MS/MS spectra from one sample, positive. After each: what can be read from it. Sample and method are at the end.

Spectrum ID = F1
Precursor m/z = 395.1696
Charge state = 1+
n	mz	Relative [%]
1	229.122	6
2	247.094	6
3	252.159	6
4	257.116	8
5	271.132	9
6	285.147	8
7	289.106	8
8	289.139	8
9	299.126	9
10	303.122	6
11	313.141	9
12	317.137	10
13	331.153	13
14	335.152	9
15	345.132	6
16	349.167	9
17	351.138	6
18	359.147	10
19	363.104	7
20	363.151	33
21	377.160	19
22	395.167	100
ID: Ion C20H27O8+, likely [M+H]+ of C20H26O8; structure open. Estimated probability 0.90. RT = 5.2 min.
Assigned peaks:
  395.167 = C20H27O8+ (precursor)
  359.147 = C20H23O6+
  345.132 = C19H21O6+
  331.153 = C19H23O5+
  317.137 = C18H21O5+
  313.141 = C19H21O4+
  303.122 = C17H19O5+
  299.126 = C18H19O4+
  289.106 = C16H17O5+
  285.147 = C18H21O3+
  271.132 = C17H19O3+
  257.116 = C16H17O3+
  229.122 = C15H17O2+

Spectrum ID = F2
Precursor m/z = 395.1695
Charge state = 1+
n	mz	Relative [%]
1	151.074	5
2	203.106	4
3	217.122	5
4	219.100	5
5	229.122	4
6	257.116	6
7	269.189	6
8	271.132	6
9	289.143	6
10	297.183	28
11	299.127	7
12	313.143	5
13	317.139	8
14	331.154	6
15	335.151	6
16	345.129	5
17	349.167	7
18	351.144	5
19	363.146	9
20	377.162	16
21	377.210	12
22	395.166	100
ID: Composition C20H27O8+; not identified further. RT = 5.5 min

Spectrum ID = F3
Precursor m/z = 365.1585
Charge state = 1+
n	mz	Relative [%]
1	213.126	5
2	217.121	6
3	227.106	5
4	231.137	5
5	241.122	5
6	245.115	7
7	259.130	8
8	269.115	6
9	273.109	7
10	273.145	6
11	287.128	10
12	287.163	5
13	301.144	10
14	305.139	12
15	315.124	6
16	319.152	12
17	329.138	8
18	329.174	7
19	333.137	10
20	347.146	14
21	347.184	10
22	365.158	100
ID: Ion C19H25O7+, likely [M+H]+ of C19H24O7; structure open. Estimated probability 0.90. RT = 5.6 min.
Assigned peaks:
  365.158 = C19H25O7+ (precursor)
  347.146 = C19H23O6+
  329.138 = C19H21O5+
  319.152 = C18H23O5+
  287.163 = C18H23O3+
  269.115 = C17H17O3+
  245.115 = C15H17O3+
  241.122 = C16H17O2+
  231.137 = C15H19O2+
  227.106 = C15H15O2+
  217.121 = C14H17O2+
  213.126 = C15H17O+

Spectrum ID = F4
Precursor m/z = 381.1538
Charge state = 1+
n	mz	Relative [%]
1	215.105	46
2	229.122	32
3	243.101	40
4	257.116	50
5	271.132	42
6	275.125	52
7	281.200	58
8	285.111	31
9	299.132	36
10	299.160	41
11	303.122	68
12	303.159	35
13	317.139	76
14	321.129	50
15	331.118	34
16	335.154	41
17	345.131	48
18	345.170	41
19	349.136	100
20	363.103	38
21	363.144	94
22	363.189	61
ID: Precursor loses 2 H2O to 345.131. No formula scored well. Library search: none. RT = 5.0 min

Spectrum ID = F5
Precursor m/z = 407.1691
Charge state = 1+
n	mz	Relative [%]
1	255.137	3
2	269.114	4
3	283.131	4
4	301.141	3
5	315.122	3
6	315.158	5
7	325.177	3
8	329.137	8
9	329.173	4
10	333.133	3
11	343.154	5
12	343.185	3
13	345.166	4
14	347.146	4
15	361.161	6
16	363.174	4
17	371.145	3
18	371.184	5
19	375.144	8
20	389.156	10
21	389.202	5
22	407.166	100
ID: Precursor loses CH2O2 to 361.161, C2H4O2 to 347.146. No formula scored well. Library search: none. RT = 5.7 min

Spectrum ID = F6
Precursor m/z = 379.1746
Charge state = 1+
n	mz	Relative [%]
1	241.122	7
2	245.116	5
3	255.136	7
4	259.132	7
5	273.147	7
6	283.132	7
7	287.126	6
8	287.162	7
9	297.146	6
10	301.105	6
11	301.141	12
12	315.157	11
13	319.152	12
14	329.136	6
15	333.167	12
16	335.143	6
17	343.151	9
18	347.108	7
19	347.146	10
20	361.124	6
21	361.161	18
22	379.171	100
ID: Ion C20H27O7+, likely [M+H]+ of C20H26O7; structure open. Estimated probability 0.96. RT = 5.8 min.
Assigned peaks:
  379.171 = C20H27O7+ (precursor)
  347.146 = C19H23O6+
  343.151 = C20H23O5+
  333.167 = C19H25O5+
  329.136 = C19H21O5+
  319.152 = C18H23O5+
  315.157 = C19H23O4+
  301.105 = C17H17O5+
  287.162 = C18H23O3+
  287.126 = C17H19O4+
  283.132 = C18H19O3+
  273.147 = C17H21O3+
  259.132 = C16H19O3+
  255.136 = C17H19O2+
  245.116 = C15H17O3+
  241.122 = C16H17O2+

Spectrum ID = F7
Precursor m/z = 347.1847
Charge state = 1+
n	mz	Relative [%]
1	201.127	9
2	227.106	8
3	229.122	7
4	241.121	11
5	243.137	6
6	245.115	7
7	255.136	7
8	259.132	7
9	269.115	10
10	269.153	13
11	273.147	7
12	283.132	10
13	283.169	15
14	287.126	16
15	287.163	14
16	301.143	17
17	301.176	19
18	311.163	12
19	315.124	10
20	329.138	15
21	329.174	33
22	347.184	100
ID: Ion C20H27O5+, likely [M+H]+ of C20H26O5; structure open. Estimated probability 0.74. RT = 5.9 min.
Assigned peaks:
  347.184 = C20H27O5+ (precursor)
  329.174 = C20H25O4+
  311.163 = C20H23O3+
  301.143 = C18H21O4+
  287.163 = C18H23O3+
  287.126 = C17H19O4+
  283.169 = C19H23O2+
  283.132 = C18H19O3+
  273.147 = C17H21O3+
  269.153 = C18H21O2+
  259.132 = C16H19O3+
  255.136 = C17H19O2+
  243.137 = C16H19O2+
  241.121 = C16H17O2+
  229.122 = C15H17O2+
  227.106 = C15H15O2+
  201.127 = C14H17O+

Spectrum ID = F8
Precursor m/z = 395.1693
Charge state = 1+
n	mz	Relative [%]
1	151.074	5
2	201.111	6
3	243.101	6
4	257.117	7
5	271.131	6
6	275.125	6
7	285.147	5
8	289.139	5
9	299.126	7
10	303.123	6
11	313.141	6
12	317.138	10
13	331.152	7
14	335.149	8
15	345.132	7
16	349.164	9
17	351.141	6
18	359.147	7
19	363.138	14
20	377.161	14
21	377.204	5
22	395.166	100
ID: Ion C20H27O8+, likely [M+H]+ of C20H26O8; structure open. Estimated probability 0.93. RT = 5.6 min.
Assigned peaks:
  395.166 = C20H27O8+ (precursor)
  359.147 = C20H23O6+
  351.141 = C18H23O7+
  345.132 = C19H21O6+
  331.152 = C19H23O5+
  317.138 = C18H21O5+
  299.126 = C18H19O4+
  285.147 = C18H21O3+
  271.131 = C17H19O3+
  243.101 = C15H15O3+
  201.111 = C10H17O4+
  151.074 = C9H11O2+

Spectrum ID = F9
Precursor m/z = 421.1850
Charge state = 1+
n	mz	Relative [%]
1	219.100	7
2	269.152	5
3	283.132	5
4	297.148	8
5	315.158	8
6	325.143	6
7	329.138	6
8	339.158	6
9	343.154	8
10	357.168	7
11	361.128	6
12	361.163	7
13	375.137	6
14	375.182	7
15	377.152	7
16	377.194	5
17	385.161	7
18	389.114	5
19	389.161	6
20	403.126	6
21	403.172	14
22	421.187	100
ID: Precursor loses H2O to 403.172, CO2 to 377.194, C2H4O2 to 361.163, CH2O2 + H2O to 357.168. No formula scored well. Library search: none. RT = 5.6 min

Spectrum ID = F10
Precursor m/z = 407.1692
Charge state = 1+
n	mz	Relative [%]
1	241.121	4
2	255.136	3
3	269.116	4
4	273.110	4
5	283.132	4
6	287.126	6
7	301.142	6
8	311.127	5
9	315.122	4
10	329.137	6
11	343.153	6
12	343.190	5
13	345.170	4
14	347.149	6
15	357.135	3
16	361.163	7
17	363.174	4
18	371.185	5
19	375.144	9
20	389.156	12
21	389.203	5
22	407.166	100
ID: Ion C21H27O8+, likely [M+H]+ of C21H26O8; structure open. Estimated probability 0.83. RT = 5.8 min.
Assigned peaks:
  407.166 = C21H27O8+ (precursor)
  361.163 = C20H25O6+
  343.153 = C20H23O5+
  329.137 = C19H21O5+
  315.122 = C18H19O5+
  311.127 = C19H19O4+
  301.142 = C18H21O4+
  287.126 = C17H19O4+
  283.132 = C18H19O3+
  273.110 = C16H17O4+
  269.116 = C17H17O3+
  255.136 = C17H19O2+
  241.121 = C16H17O2+

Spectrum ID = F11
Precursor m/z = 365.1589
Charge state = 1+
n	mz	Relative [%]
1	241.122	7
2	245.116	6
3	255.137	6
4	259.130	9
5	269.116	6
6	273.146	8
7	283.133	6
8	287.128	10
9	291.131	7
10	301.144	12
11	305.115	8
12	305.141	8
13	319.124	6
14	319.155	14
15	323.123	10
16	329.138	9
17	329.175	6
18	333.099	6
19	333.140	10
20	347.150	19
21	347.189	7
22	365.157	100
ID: Ion C19H25O7+, likely [M+H]+ of C19H24O7; structure open. RT = 5.1 min

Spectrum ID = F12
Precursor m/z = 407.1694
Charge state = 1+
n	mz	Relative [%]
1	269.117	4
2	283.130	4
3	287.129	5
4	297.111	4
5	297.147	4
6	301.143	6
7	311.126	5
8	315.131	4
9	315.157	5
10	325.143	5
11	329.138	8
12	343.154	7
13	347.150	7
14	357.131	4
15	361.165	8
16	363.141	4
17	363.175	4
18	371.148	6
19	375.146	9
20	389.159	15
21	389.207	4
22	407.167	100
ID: Ion C21H27O8+, likely [M+H]+ of C21H26O8; structure open. RT = 5.4 min

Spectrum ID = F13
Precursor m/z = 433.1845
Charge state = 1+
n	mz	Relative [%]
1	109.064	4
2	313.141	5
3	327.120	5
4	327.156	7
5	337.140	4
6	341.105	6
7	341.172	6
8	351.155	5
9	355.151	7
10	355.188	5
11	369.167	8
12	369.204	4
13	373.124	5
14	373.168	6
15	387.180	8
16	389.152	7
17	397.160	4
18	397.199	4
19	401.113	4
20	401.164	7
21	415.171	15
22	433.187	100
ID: Precursor loses CH2O2 + H2O to 369.167. By mass alone: 109.064 C7H9O+. No formula scored well. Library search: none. RT = 5.7 min

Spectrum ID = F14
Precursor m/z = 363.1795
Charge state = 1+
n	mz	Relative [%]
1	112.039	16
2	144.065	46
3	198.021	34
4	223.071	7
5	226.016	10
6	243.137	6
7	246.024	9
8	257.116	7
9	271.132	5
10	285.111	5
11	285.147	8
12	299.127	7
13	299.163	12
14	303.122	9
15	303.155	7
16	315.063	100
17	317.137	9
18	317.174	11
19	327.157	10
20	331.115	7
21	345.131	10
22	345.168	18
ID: Precursor loses H2O to 345.168, 2 H2O to 327.157, CH2O2 to 317.174, CH2O2 + H2O to 299.163. By mass alone: 144.065 C6H10NO3+, 112.039 C5H6NO2+. No formula scored well. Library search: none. RT = 5.7 min

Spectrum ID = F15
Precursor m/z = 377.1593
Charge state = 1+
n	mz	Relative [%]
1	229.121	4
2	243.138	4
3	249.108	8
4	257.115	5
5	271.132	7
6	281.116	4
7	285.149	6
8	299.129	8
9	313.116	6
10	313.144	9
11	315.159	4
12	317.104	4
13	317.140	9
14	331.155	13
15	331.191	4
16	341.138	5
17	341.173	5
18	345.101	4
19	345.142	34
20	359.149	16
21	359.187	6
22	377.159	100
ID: Composition C20H25O7+; not identified further. This scan alone may not settle the call. RT = 5.2 min

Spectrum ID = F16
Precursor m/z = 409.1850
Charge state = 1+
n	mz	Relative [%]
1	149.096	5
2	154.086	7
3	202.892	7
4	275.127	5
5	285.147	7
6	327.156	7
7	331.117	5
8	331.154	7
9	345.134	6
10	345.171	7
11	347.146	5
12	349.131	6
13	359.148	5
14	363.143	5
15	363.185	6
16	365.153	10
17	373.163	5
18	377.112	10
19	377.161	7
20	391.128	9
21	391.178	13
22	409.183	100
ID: Ion formula probably C21H29O8+. Estimated probability 0.82. RT = 5.4 min.
Assigned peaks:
  409.183 = C21H29O8+ (precursor)
  373.163 = C21H25O6+
  363.143 = C19H23O7+
  359.148 = C20H23O6+
  347.146 = C19H23O6+
  331.154 = C19H23O5+
  331.117 = C18H19O6+
  285.147 = C18H21O3+
  275.127 = C16H19O4+
  149.096 = C10H13O+

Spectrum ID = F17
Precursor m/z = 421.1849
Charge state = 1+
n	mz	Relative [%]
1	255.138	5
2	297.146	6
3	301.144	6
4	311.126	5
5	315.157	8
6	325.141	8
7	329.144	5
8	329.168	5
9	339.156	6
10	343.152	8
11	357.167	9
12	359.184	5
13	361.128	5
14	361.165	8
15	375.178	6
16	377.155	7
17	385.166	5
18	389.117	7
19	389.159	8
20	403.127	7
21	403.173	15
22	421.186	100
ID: Precursor loses H2O to 403.173, CH2O2 to 375.178, CH2O2 + H2O to 357.167. No formula scored well. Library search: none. RT = 5.5 min

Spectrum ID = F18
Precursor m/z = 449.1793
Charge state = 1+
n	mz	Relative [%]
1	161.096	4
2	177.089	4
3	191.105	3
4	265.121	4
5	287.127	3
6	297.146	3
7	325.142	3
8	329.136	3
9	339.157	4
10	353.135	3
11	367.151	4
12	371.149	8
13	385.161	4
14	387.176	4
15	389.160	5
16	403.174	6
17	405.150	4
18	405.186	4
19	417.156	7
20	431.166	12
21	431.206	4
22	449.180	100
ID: Ion formula probably C23H29O9+. This scan alone may not settle the call. Estimated probability 0.88. RT = 5.2 min.
Assigned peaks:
  449.180 = C23H29O9+ (precursor)
  403.174 = C22H27O7+
  385.161 = C22H25O6+
  367.151 = C22H23O5+
  353.135 = C21H21O5+
  339.157 = C21H23O4+
  325.142 = C20H21O4+
  297.146 = C19H21O3+
  287.127 = C17H19O4+
  265.121 = C18H17O2+
  191.105 = C12H15O2+
  177.089 = C11H13O2+
  161.096 = C11H13O+

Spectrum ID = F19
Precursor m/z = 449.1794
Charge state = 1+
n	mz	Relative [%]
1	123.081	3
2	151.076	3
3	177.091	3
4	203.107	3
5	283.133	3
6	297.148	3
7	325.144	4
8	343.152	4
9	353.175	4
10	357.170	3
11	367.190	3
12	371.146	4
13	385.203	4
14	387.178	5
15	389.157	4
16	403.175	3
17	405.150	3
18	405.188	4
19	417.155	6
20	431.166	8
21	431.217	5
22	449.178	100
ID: Composition C23H29O9+; not identified further. This scan alone may not settle the call. RT = 5.6 min

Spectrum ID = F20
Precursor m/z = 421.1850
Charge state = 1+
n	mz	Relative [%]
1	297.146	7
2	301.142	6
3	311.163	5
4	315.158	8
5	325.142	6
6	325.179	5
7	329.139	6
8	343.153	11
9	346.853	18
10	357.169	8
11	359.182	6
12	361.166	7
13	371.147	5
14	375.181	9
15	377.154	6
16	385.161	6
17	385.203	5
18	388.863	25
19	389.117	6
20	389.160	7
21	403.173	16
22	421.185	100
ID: Ion C22H29O8+, likely [M+H]+ of C22H28O8; structure open. Estimated probability 0.89. RT = 5.8 min.
Assigned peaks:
  421.185 = C22H29O8+ (precursor)
  403.173 = C22H27O7+
  371.147 = C21H23O6+
  357.169 = C21H25O5+
  343.153 = C20H23O5+
  325.179 = C21H25O3+
  325.142 = C20H21O4+
  315.158 = C19H23O4+
  311.163 = C20H23O3+
  301.142 = C18H21O4+
  297.146 = C19H21O3+

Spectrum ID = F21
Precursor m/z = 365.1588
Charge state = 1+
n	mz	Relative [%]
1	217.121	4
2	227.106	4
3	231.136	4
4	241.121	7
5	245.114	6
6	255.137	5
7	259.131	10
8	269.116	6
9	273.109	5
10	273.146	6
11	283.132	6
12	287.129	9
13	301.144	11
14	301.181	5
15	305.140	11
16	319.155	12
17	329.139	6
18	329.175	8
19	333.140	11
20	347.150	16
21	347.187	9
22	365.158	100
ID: Composition C19H25O7+; not identified further. This scan alone may not settle the call. RT = 5.5 min

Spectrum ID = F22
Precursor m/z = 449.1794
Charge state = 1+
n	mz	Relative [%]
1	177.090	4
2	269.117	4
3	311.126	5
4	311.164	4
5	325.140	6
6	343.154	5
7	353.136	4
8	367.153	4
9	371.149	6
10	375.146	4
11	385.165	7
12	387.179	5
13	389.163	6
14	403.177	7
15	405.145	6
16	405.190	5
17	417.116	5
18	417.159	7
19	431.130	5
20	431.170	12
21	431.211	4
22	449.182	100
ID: No formula scored well. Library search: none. RT = 5.1 min

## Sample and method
Source given for the study: environmental samples
Instrument: LTQ Orbitrap Elite
Sample: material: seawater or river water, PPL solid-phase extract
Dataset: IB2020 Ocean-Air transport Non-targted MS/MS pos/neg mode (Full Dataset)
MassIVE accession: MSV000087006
